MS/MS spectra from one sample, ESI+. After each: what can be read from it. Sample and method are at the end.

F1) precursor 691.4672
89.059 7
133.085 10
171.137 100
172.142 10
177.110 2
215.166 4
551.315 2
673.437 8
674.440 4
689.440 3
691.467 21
Likely CCCCCCCC(=O)OCCOCCOCCOCCOCCOCCOCCOCCOCCOCCOCCOCCO (C32H64O14, [M+NH4]+). Likely class: Fatty Acyls. The selected precursor is its M+1 isotope peak. RT = 302 s

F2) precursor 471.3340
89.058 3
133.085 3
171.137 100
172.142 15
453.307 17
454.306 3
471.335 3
Candidate ion formulas, none certain: C27H43N4O3+ (62% of fragment height). By mass alone: 171.137 C10H19O2+. RT = 296 s

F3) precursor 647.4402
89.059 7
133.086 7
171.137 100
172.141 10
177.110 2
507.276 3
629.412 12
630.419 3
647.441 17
Candidate ion formulas, none certain: C34H63O11+ (70% of fragment height). By mass alone: 133.086 C6H13O3+, 89.059 C4H9O2+. RT = 301 s

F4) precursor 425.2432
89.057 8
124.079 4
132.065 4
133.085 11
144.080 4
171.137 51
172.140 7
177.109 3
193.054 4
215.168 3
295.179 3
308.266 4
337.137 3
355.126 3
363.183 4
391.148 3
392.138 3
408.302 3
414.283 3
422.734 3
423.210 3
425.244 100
Best ion formula, uncertain: C25H33N2O4+. RT = 303 s.
Peak formulas, by exact mass: 132.065 C5H10NO3+; 144.080 C10H10N+; 171.137 C10H19O2+; 295.179 C19H23N2O+; 425.244 C25H33N2O4+ (precursor)

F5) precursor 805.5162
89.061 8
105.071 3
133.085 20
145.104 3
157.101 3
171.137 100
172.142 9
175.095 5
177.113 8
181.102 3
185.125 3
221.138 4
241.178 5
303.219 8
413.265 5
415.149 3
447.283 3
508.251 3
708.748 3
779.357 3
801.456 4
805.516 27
Best ion formula, uncertain: C38H77O17+. This scan alone may not settle the call. RT = 303 s.
Ranked candidates for C38H76O17 [M+H]+: CCCCC(CC)C(=O)OCCOCCOCCOCCOCCOCCOCCOCCOCCOCCOCCOCCOCCOCCOCCO, p=0.09; CCCCCCCC(=O)OCCOCCOCCOCCOCCOCCOCCOCCOCCOCCOCCOCCOCCOCCOCCO, p=0.06; not listed, p=0.85
Peak formulas, by exact mass: 133.085 C6H13O3+; 171.137 C10H19O2+; 175.095 C8H15O4+; 241.178 C14H25O3+; 413.265 C26H37O4+; 805.516 C38H77O17+ (precursor)

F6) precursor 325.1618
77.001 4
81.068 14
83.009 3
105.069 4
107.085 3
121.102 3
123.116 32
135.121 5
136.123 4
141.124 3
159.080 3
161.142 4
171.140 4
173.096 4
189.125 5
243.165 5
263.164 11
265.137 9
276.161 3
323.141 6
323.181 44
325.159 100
Best ion formula, uncertain: C15H26NaO6+. RT = 300 s

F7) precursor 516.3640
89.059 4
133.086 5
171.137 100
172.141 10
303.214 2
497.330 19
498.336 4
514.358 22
Candidate ion formulas, none certain: C26H50N3O7+ (55% of fragment height). By mass alone: 133.086 C6H13O3+. RT = 297 s

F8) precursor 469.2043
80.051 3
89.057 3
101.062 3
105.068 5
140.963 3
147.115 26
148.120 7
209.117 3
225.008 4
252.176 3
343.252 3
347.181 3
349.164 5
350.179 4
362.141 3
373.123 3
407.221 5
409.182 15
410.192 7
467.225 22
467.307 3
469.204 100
Best ion formula, uncertain: C21H34NaO10+. This scan alone may not settle the call. RT = 292 s

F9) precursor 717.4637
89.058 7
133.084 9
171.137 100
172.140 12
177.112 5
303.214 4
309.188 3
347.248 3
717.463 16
Likely CCCCCCCC(=O)OCCOCCOCCOCCOCCOCCOCCOCCOCCOCCOCCOCCOCCO (C34H68O15, [M+H]+). Likely class: Fatty Acyls. RT = 301 s.
Ranked candidates for C34H68O15 [M+H]+: CCCCCCCC(=O)OCCOCCOCCOCCOCCOCCOCCOCCOCCOCCOCCOCCOCCO, p=0.75; not listed, p=0.25
Peak formulas, by exact mass: 133.084 C6H13O3+ from *CCOCCOCCO; 171.137 C10H19O2+ from *CCOC(=O)CCCCCCC; 177.112 C8H17O4+ from *CCOCCOCCOCCO; 717.463 C34H69O15+ (precursor)

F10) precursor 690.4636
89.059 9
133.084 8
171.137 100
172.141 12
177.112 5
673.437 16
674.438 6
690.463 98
Likely CCCCCCCC(=O)OCCOCCOCCOCCOCCOCCOCCOCCOCCOCCOCCOCCO (C32H64O14, [M+NH4]+). Likely class: Fatty Acyls. RT = 300 s.
Ranked candidates for C32H64O14 [M+NH4]+: CCCCCCCC(=O)OCCOCCOCCOCCOCCOCCOCCOCCOCCOCCOCCOCCO, p=0.78; not listed, p=0.22
Peak formulas, by exact mass: 89.059 C4H9O2+ from *CCOCCO; 133.084 C6H13O3+ from *CCOCCOCCO; 171.137 C10H19O2+ from *CCOC(=O)CCCCCCC; 177.112 C8H17O4+ from *CCOCCOCCOCCO; 690.463 C32H68NO14+ (precursor)

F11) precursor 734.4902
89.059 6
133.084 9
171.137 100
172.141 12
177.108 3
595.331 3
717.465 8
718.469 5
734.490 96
Likely CCCCCCCC(=O)OCCOCCOCCOCCOCCOCCOCCOCCOCCOCCOCCOCCOCCO (C34H68O15, [M+NH4]+). Likely class: Fatty Acyls. RT = 301 s.
Ranked candidates for C34H68O15 [M+NH4]+: CCCCCCCC(=O)OCCOCCOCCOCCOCCOCCOCCOCCOCCOCCOCCOCCOCCO, p=0.74; CCCCC(CC)C(=O)OCCOCCOCCOCCOCCOCCOCCOCCOCCOCCOCCOCCOCCO, p=0.04; not listed, p=0.22
Peak formulas, by exact mass: 89.059 C4H9O2+ from *CCOCCO; 171.137 C10H19O2+ from *CCOC(=O)CCCCCCC; 734.490 C34H72NO15+ (precursor)

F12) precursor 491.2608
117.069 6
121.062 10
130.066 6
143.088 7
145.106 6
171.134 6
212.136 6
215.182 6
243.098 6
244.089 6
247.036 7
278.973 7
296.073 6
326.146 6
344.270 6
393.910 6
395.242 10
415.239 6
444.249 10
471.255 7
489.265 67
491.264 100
By mass alone: 117.069 C9H9+. RT = 296 s

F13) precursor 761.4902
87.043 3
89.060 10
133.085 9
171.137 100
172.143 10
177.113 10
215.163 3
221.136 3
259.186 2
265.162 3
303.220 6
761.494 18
[M+H]+ of C36H72O16; best candidate, uncertain: CCCCCCCC(=O)OCCOCCOCCOCCOCCOCCOCCOCCOCCOCCOCCOCCOCCOCCO. Likely class: Fatty Acyls. RT = 302 s.
Ranked candidates for C36H72O16 [M+H]+: CCCCCCCC(=O)OCCOCCOCCOCCOCCOCCOCCOCCOCCOCCOCCOCCOCCOCCO, p=0.67; CCCCC(CC)C(=O)OCCOCCOCCOCCOCCOCCOCCOCCOCCOCCOCCOCCOCCOCCO, p=0.06; not listed, p=0.27
Peak formulas, by exact mass: 89.060 C4H9O2+; 133.085 C6H13O3+; 171.137 C10H19O2+

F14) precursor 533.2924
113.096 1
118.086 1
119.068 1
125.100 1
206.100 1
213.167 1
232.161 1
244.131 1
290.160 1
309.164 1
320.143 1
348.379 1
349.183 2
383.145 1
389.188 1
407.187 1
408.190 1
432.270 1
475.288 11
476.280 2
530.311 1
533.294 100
By mass alone: 118.086 C5H12NO2+, 113.096 C7H13O+. RT = 299 s

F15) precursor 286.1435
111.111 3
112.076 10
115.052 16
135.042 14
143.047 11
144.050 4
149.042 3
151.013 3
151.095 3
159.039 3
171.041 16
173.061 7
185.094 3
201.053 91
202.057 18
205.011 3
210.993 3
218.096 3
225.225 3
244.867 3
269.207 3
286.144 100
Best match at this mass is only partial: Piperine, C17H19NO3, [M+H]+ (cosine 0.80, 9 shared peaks). RT = 297 s

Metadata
Organism or sample type: Homo sapiens
MS platform: maXis impact HD
Method: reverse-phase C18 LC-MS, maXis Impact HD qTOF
Material: stool (fecal swab)
Extract: 90% ethanol-water
Data set: American Gut Phase 1 - Metabolomics
MassIVE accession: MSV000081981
